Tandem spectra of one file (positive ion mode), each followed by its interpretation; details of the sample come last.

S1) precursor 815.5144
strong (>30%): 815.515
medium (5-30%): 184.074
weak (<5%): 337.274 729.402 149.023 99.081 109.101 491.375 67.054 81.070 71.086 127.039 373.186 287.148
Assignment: Small ions: 127.039 C6H7O3+, 109.101 C8H13+, 99.081 C6H11O+, 81.070 C6H9+, 71.086 C5H11+, 67.054 C5H7+. RT 421 s.

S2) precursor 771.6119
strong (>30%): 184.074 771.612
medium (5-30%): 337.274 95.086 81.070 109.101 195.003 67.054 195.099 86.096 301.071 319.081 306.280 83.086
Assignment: Small ions: 109.101 C8H13+, 95.086 C7H11+, 86.096 C5H12N+, 83.086 C6H11+, 81.070 C6H9+, 67.054 C5H7+. RT 574 s.

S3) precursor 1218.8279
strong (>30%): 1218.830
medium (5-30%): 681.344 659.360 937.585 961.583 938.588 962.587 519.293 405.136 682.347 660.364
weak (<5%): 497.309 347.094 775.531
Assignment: Unassigned. RT 648 s.

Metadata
Instrument: Q Exactive
Sample: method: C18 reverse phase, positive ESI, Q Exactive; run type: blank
Study: Chemical and Genetic Fungal Diversity
